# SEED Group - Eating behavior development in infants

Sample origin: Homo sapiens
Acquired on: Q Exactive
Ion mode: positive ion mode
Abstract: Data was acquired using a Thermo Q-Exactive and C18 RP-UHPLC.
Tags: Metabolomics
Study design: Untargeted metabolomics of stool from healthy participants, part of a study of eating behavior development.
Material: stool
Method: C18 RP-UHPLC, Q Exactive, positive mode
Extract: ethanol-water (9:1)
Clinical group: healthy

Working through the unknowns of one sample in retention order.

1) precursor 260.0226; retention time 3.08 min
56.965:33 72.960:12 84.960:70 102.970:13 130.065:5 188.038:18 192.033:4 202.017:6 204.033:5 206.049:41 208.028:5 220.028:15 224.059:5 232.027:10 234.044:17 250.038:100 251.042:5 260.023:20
Likely calcium adduct ion: CaC11H10NO4+. Estimated probability 0.65.

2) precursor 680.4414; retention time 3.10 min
87.044:15[C4H7O2+] 89.060:100[C4H9O2+] 131.070:5[C6H11O3+] 133.086:63 177.112:17[C8H17O4+]
Ion C30H66NO15+, likely [M+NH4]+ of C30H62O15; structure open. Likely class: Organooxygen compounds. Estimated probability 0.87.
Candidates for C30H62O15 [M+NH4]+, with the chance of each: 0.43 CCOCCOCCOCCOCCOCCOCCOCCOCCOCCOCCOCCOCCOCCOCCO; 0.17 OCCOCCOCCOCCOCCOCCOCCCCOCCOCCOCCOCCOCCOCCOCCO; 0.40 something else

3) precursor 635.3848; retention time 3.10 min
87.044:15[C4H7O2+] 89.060:100[C4H9O2+ (*CCOCCO)] 131.070:4 133.086:49 177.112:9[C8H17O4+ (*CCOCCOCCOCCO)]
Likely HO-PEG14-OH, OCCOCCOCCOCCOCCOCCOCCOCCOCCOCCOCCOCCOCCOCCO (C28H58O15, [M+H]+). Likely class: Organooxygen compounds. Estimated probability 0.83.
Candidates for C28H58O15 [M+H]+, with the chance of each: 0.83 HO-PEG14-OH, OCCOCCOCCOCCOCCOCCOCCOCCOCCOCCOCCOCCOCCOCCO; 0.17 something else

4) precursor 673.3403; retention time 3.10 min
55.055:2[C4H7+] 79.054:4[C6H7+] 81.034:4[C5H5O+] 81.070:2[C6H9+] 83.049:3[C5H7O+] 91.054:2[C7H7+] 93.070:1[C7H9+] 95.049:2[C6H7O+] 105.070:2[C8H9+] 119.086:1[C9H11+] 123.080:1[C8H11O+] 131.086:2[C10H11+] 138.055:2 233.070:1 485.303:4 614.344:4 615.353:1 673.342:100[C28H58KO15+ (precursor)]
The ion is C28H58KO15+. Likely class: Organooxygen compounds. Another ion of the same compound would help confirm this. Estimated probability 0.95.

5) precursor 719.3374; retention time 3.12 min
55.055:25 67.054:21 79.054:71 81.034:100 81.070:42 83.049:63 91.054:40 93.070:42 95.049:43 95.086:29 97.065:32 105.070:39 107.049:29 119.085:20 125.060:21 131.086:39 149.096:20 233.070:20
Candidate ion formulas, none certain: C36H51N2O13+ 0.66; C48H47O6+ 0.09. If right, neutral C36H50N2O13, [M+H]+. Assuming C36H51N2O13+: fragment formulas: 233.070 C15H9N2O+, 149.096 C10H13O+, 131.086 C10H11+, 125.060 C7H9O2+, 119.085 C9H11+, 107.049 C7H7O+, 105.070 C8H9+, 97.065 C6H9O+, 95.086 C7H11+, 95.049 C6H7O+, 93.070 C7H9+, 91.054 C7H7+, 83.049 C5H7O+, 81.070 C6H9+, 81.034 C5H5O+, 79.054 C6H7+, 67.054 C5H7+, 55.055 C4H7+.

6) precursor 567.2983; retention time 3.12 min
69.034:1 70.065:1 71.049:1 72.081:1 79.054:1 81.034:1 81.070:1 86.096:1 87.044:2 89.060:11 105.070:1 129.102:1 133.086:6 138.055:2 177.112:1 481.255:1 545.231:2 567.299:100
Low-mass fragments fit 138.055 C7H8NO2+, 129.102 C6H13N2O+, 105.070 C8H9+, 89.060 C4H9O2+, 87.044 C4H7O2+, 86.096 C5H12N+, 81.070 C6H9+, 81.034 C5H5O+, 79.054 C6H7+, 72.081 C4H10N+, 71.049 C4H7O+, 70.065 C4H8N+, 69.034 C4H5O+. Commonly read as 89.060 (polyethylene glycol unit), though other structures fit. Candidate ion formulas, none certain: C22H43N6O11+ 0.22.

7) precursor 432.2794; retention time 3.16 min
86.096:4 87.044:6[C4H7O2+] 89.060:100[C4H9O2+ (*CCOCCO)] 133.086:63 177.112:16[C8H17O4+ (*CCOCCOCCOCCO)] 188.070:7[C11H10NO2+] 205.097:3 261.042:35 262.045:25 414.128:4 415.253:9[C18H39O10+ (NH3 lost)]
Likely Nonaethylene glycol, OCCOCCOCCOCCOCCOCCOCCOCCOCCO (C18H38O10, [M+NH4]+). Likely class: Organooxygen compounds. Estimated probability 0.83.
Candidates for C18H38O10 [M+NH4]+, with the chance of each: 0.83 Nonaethylene glycol, OCCOCCOCCOCCOCCOCCOCCOCCOCCO; 0.17 something else

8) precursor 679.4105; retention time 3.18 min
87.044:18[C4H7O2+] 89.060:100[C4H9O2+ (*CCOCCO)] 103.039:6[C4H7O3+] 131.070:5[C6H11O3+] 133.086:51 177.112:9[C8H17O4+ (*CCOCCOCCOCCO)]
Likely HO-PEG15-OH, OCCOCCOCCOCCOCCOCCOCCOCCOCCOCCOCCOCCOCCOCCOCCO (C30H62O16, [M+H]+). Likely class: Organooxygen compounds. Estimated probability 0.86.
Candidates for C30H62O16 [M+H]+, with the chance of each: 0.86 HO-PEG15-OH, OCCOCCOCCOCCOCCOCCOCCOCCOCCOCCOCCOCCOCCOCCOCCO; 0.14 something else

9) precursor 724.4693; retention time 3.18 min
79.054:4[C6H7+] 81.034:7[C5H5O+] 83.049:5[C5H7O+] 87.044:19[C4H7O2+] 89.060:100[C4H9O2+] 95.049:3 131.070:6[C6H11O3+] 131.085:3 133.086:60 175.096:3 177.112:15[C8H17O4+] 447.346:3
Ion formula probably C32H70NO16+. Estimated probability 0.51.
Candidates for C32H66O16 [M+NH4]+, with the chance of each: 0.08 OCCOCCOCCOCCOCCOCCOCCOCCCCOCCOCCOCCOCCOCCOCCOCCO (in silico); 0.07 CCOCCOCCOCCOCCOCCOCCOCCOCCOCCOCCOCCOCCOCCOCCOCCO; 0.85 something else

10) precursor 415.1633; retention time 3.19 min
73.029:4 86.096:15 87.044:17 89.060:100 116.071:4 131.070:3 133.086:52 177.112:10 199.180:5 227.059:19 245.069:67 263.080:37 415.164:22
Low-mass fragments fit 89.060 C4H9O2+, 87.044 C4H7O2+, 86.096 C5H12N+. Commonly read as 89.060 (polyethylene glycol unit), though other structures fit.

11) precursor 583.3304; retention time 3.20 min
70.066:1 71.049:2[C4H7O+] 81.070:1[C6H9+] 83.049:1[C5H7O+] 87.044:6[C4H7O2+] 89.060:16[C4H9O2+] 95.049:1[C6H7O+] 103.039:1[C4H7O3+] 107.085:1[C8H11+] 125.000:1 133.086:7 138.055:1 196.087:1 204.083:1 248.109:1 447.348:1 525.290:2 583.331:100[C25H52NaO13+ (precursor)]
Ion C25H52NaO13+, likely [M+Na]+ of C25H52O13; structure open. Another ion of the same compound would help confirm this. Estimated probability 0.78.

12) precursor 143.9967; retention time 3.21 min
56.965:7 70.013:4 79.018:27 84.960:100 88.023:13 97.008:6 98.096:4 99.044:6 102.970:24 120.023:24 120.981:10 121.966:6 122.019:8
Reads as inorganic or metal-containing ion. This scan alone may not settle the call. Estimated probability 0.78.

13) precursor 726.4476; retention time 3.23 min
59.050:11[C3H7O+] 87.044:95[C4H7O2+] 89.060:100[C4H9O2+] 90.063:3 103.039:9[C4H7O3+] 103.075:11[C5H11O2+] 113.060:4 121.086:3 131.070:27[C6H11O3+] 133.086:60 134.089:3 147.101:3 175.096:16[C8H15O4+] 177.112:15[C8H17O4+] 219.123:4
Ion C31H68NO17+, likely [M+NH4]+ of C31H64O17; structure open. Estimated probability 0.71.

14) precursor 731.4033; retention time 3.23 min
55.055:9[C4H7+] 67.054:9[C5H7+] 79.054:24[C6H7+] 81.034:31[C5H5O+] 81.070:13[C6H9+] 83.049:26[C5H7O+] 91.054:14[C7H7+] 93.070:14[C7H9+] 95.049:18[C6H7O+] 95.085:9[C7H11+] 97.065:9[C6H9O+] 105.070:14[C8H9+] 107.049:9[C7H7O+] 107.085:7[C8H11+] 109.065:8[C7H9O+] 117.070:7[C9H9+] 131.085:15[C10H11+] 731.404:100[C31H64NaO17+ (precursor)]
Ion formula probably C31H64NaO17+. Another ion of the same compound would help confirm this. Estimated probability 0.69.

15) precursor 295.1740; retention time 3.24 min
59.050:17[C3H7O+] 73.029:4 87.044:100[C4H7O2+] 89.060:71[C4H9O2+] 103.075:12[C5H11O2+] 107.070:4[C4H11O3+] 131.070:17[C6H11O3+] 133.086:27 175.097:9[C8H15O4+] 198.085:4
Ion C13H27O7+, likely [M+H]+ of C13H26O7; structure open. Estimated probability 0.73.
Candidates for C13H26O7 [M+H]+, with the chance of each: 0.18 COCCOCCOCCOCCOCCC(=O)OC; 0.82 something else
